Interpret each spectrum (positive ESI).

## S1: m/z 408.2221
low abundance: 43.0583 80.0505 91.0565 93.0722 95.0869 103.0538 105.0700 109.1021 [C8H13+] 149.0235 [C8H5O3+] 151.0774 169.1230 [C10H17O2+] 193.1237 194.1216 202.8936 327.1967 391.2025 | less abundant: 81.0717 133.1018 [C10H13+] 151.1122 [C10H15O+] 211.1346 [C12H19O3+] | abundant: 109.0655 [C7H9O+] 123.1172 [C9H15+]
Call: C18H34NO9+; most likely C18H30O9 as [M+NH4]+. No structure assigned. Confidence 0.79. It comes off at 172 s.

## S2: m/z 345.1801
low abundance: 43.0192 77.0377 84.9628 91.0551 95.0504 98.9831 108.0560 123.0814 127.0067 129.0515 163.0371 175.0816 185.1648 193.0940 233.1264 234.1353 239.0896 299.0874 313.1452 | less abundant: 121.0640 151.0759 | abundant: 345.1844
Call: Low-mass fragments fit 123.0814 C8H11O+, 95.0504 C6H7O+, 91.0551 C7H7+. No formula scored well. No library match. It comes off at 173 s.

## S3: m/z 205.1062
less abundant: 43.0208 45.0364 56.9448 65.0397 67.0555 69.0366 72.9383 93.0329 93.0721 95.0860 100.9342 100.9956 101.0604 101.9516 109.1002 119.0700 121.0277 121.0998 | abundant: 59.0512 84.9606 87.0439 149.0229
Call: C9H17O5+; most likely C9H16O5 as [M+H]+. No structure assigned. Much of the strong signal is not assigned to this ion. It comes off at 174 s.

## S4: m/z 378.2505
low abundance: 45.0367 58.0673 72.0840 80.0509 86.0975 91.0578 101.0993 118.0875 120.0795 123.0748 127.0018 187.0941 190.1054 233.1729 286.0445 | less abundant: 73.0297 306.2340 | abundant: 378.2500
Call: Ion formula probably C18H36NO7+. This scan alone may not settle the call. It comes off at 179 s.

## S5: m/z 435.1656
low abundance: 177.0918 [C11H13O2+] | less abundant: 157.0828 187.0711 189.0623 201.0551 [C12H9O3+] 219.1026 [C13H15O3+] 235.0970 [C13H15O4+] 251.0933 [C13H15O5+] 255.0923 261.0416 [C13H9O6+] 292.0660 301.1378 355.1019 [C16H19O9+ (loss of C6H8)] 367.1179 [C21H19O6+ (loss of CH8O3)] 387.1269 387.1549 399.1556 399.1647 417.1580 [C22H25O8+ (loss of H2O)] | abundant: 167.0714 [C9H11O3+] 181.0504 [C9H9O4+] 233.0865
Call: Ion formula probably C22H27O9+. Confidence 0.59. It comes off at 186 s.
Chance of each structure for C22H26O9 [M+H]+: Ciwujiatone, COc1cc(C(=O)C2COC(c3cc(OC)c(O)c(OC)c3)C2CO)cc(OC)c1O 0.32; COc1cc(C(c2cc(OC)c(O)c(OC)c2)C2CC(C(=O)O)CO2)cc(OC)c1O 0.04; none of these 0.64

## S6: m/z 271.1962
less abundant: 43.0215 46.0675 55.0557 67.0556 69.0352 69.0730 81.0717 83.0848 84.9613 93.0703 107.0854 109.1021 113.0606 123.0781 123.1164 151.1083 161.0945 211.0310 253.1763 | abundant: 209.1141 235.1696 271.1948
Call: Low-mass fragments fit 109.1021 C8H13+. No formula scored well. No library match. It comes off at 191 s.

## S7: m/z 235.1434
low abundance: 77.0374 [C6H5+] 91.0529 118.0682 119.0819 [C4H11N2O2+] | less abundant: 92.0506 [C6H6N+] 95.0621 101.0594 [C5H9O2+] 120.0762 134.0949 135.0547 [C7H7N2O+] 144.0755 145.0750 [C9H9N2+ (loss of C4H10O2)] 146.0830 [C9H10N2+•] 147.0908 [C9H11N2+ (loss of C4H8O2)] 159.0924 [C10H11N2+ (loss of C3H8O2)] 160.0992 [C10H12N2+•] 161.0733 175.1244 [C11H15N2+ (loss of C2H4O2)] 203.1176 [C12H15N2O+ (loss of CH4O)] | abundant: 133.0764 [C8H9N2+] 161.1080 [C10H13N2+ (loss of C3H6O2)] 235.1434 [C13H19N2O2+ precursor]
Call: Tentatively Fungerin, COC(=O)C=Cc1ncn(C)c1CC=C(C)C (C13H18N2O2, [M+H]+). Confidence 0.53. It comes off at 192 s.
Chance of each structure for C13H18N2O2 [M+H]+: Fungerin, COC(=O)C=Cc1ncn(C)c1CC=C(C)C 0.53; COC(=O)C1CC(C)=C(C)CC1c1cnc[nH]1 0.03; none of these 0.44

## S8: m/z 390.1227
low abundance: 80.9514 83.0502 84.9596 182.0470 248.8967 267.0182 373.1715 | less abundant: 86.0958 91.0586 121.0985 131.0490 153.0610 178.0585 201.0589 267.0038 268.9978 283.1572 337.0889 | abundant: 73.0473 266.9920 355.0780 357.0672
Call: Low-mass fragments fit 86.0958 C5H12N+, 83.0502 C5H7O+. No formula scored well. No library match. It comes off at 194 s.

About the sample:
Mass spectrometer: TripleTOF 5600
Study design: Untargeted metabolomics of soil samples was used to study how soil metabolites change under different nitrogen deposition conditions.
Run details: method: positive mode, TripleTOF 5600; run type: pooled QC
Data set: Nitrogen deposition soil samples
